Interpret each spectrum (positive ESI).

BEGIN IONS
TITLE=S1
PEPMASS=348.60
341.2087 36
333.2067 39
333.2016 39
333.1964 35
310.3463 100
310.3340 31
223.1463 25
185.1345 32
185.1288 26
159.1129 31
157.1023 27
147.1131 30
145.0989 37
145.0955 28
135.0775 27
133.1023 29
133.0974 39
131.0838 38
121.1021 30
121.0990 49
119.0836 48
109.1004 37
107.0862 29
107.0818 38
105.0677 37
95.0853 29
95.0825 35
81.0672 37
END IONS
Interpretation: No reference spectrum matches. Formula: undetermined. Small ions: 147.1131 C6H15N2O2+, 107.0818 C3H11N2O2+, 95.0853 C7H11+. Retention 27.5 min.

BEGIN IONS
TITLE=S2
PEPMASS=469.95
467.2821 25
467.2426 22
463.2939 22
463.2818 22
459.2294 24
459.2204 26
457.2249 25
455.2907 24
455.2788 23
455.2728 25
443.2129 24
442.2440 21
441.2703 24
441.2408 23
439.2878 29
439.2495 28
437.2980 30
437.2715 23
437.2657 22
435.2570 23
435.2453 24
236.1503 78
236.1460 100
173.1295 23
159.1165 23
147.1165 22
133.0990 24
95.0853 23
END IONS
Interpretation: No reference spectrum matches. Formula: undetermined. Small ions: 147.1165 C11H15+, 95.0853 C7H11+. Retention 27.5 min.

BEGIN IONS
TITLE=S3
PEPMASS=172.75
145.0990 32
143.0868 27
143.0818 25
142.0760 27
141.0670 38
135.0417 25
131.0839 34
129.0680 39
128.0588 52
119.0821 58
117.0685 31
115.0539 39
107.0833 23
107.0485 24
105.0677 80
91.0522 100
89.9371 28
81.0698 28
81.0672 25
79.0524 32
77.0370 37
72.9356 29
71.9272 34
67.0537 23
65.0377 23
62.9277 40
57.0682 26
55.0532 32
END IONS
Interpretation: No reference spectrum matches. Formula: undetermined. Retention 27.5 min.

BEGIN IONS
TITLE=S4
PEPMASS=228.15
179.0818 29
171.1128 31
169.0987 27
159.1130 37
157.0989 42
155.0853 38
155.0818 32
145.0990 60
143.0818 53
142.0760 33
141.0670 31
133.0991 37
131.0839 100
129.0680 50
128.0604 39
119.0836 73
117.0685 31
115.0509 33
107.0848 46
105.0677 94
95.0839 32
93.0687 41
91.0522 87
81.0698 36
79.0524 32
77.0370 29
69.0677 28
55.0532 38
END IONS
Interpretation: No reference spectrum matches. Formula: undetermined. Small ions: 155.0853 C12H11+, 81.0698 C6H9+. Retention 27.5 min.

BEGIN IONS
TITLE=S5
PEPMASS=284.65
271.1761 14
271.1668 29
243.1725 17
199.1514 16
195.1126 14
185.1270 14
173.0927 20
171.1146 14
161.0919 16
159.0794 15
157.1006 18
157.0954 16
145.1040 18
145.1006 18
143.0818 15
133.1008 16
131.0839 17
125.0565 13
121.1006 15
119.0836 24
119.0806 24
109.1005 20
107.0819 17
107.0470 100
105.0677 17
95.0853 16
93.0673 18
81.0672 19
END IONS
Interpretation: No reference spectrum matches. Formula: undetermined. Retention 27.5 min.

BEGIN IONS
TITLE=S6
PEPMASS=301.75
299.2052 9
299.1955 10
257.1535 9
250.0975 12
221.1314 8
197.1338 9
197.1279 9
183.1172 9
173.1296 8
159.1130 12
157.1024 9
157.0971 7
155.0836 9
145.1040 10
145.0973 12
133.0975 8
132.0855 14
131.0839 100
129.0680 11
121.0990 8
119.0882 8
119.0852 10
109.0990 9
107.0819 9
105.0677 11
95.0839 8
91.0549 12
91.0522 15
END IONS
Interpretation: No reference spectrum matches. Formula: undetermined. Retention 27.5 min.

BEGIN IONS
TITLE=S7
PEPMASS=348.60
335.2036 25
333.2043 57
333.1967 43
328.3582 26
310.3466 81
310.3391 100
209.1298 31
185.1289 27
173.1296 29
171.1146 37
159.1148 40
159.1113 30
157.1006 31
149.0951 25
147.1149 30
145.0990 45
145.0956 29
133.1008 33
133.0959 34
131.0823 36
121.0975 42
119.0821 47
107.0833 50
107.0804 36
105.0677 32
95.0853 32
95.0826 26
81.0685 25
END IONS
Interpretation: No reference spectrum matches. Formula: undetermined. Small ions: 121.0975 C4H13N2O2+, 95.0853 C7H11+. Retention 27.5 min.

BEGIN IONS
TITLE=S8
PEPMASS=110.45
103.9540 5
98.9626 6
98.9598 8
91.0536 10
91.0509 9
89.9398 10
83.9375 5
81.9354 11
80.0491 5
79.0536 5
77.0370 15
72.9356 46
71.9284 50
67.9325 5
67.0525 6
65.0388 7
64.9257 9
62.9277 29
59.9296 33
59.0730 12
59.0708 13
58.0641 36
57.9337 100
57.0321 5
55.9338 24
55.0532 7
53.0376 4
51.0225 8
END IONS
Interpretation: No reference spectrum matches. Formula: undetermined. Retention 27.5 min.

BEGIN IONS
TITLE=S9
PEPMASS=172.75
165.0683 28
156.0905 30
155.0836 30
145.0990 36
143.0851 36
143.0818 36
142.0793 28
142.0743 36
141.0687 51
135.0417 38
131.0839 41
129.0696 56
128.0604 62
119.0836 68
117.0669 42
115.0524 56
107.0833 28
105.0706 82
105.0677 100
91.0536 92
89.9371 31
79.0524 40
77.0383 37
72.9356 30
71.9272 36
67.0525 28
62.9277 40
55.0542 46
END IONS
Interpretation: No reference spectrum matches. Formula: undetermined. Retention 27.5 min.

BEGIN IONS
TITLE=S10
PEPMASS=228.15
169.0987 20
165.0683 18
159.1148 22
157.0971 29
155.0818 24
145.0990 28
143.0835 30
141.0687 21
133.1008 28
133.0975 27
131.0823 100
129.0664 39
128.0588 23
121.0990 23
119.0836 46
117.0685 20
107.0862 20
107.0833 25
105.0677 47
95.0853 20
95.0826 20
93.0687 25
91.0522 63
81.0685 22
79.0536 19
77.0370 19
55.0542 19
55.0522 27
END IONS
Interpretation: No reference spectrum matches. Formula: undetermined. Small ions: 95.0853 C7H11+, 55.0542 C4H7+. Retention 27.5 min.

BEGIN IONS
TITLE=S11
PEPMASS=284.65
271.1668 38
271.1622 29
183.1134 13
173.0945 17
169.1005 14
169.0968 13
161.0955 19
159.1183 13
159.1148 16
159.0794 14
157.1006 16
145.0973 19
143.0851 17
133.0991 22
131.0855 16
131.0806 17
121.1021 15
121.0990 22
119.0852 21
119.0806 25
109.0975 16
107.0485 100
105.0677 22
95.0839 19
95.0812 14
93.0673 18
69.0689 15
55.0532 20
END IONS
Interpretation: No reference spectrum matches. Formula: undetermined. Retention 27.5 min.

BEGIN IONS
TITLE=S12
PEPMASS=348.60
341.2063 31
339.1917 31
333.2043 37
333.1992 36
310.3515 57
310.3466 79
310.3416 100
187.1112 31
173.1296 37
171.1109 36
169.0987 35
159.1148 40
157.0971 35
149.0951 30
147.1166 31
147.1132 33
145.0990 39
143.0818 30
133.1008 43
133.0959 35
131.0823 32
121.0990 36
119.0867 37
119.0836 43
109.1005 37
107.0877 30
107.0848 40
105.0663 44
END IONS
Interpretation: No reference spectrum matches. Formula: undetermined. Small ions: 147.1166 C11H15+, 147.1132 C6H15N2O2+, 105.0663 C3H9N2O2+. Retention 27.5 min.

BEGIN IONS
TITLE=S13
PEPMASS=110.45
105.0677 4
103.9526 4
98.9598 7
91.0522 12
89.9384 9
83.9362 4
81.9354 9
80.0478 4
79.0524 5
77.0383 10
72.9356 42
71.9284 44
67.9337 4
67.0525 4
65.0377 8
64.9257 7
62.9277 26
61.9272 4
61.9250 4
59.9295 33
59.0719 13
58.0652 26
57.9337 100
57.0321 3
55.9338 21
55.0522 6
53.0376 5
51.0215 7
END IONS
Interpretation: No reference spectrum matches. Formula: undetermined. Retention 27.5 min.

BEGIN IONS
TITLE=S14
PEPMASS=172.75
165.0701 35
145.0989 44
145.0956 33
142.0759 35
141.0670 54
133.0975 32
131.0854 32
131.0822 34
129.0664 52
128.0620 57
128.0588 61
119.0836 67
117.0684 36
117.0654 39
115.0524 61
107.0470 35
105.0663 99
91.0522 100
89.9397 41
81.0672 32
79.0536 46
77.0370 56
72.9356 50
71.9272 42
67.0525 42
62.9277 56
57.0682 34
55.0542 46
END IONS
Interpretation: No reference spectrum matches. Formula: undetermined. Retention 27.5 min.

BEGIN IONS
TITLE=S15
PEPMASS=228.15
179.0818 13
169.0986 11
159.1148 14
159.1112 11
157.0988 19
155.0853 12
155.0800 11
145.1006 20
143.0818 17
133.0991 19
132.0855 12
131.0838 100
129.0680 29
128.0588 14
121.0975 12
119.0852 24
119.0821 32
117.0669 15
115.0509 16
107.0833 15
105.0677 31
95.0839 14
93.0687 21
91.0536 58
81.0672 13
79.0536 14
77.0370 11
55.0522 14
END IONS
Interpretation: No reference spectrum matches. Formula: undetermined. Small ions: 155.0853 C12H11+, 121.0975 C4H13N2O2+, 119.0852 C9H11+. Retention 27.5 min.

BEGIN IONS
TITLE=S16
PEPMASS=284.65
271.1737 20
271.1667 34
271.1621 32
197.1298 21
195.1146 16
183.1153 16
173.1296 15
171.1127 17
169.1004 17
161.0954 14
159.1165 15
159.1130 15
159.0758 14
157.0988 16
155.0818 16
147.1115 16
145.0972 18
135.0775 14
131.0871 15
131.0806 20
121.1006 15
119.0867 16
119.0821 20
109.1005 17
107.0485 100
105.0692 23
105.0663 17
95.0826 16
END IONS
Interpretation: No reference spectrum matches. Formula: undetermined. Retention 27.5 min.

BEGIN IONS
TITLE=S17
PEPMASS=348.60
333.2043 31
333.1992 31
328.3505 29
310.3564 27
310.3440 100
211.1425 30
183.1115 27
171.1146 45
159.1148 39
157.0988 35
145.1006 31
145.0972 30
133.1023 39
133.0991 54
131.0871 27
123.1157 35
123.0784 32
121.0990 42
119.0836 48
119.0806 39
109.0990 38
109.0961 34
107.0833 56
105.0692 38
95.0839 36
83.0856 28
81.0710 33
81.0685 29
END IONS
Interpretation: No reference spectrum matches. Formula: undetermined. Small ions: 83.0856 C6H11+. Retention 27.5 min.

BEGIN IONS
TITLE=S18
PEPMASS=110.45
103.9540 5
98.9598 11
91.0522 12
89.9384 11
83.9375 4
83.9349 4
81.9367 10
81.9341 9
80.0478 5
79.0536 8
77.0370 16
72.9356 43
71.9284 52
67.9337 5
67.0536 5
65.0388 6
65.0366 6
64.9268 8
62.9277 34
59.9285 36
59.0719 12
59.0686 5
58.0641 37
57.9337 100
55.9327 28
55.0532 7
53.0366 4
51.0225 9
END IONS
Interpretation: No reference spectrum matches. Formula: undetermined. Retention 27.5 min.

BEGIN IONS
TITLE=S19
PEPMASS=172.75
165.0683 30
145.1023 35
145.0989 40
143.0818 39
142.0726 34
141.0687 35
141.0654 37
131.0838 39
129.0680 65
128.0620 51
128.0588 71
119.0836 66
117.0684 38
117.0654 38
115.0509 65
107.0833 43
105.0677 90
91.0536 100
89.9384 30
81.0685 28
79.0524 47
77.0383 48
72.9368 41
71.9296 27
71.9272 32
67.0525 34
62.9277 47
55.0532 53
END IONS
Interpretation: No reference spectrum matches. Formula: undetermined. Retention 27.5 min.

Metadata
Species named by the depositors: Water
Study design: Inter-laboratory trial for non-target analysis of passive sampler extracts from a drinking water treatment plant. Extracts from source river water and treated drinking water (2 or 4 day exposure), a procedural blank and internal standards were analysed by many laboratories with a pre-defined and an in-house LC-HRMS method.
Method: in-house method, reversed-phase LC-HRMS
Material: river water passive sampler extract
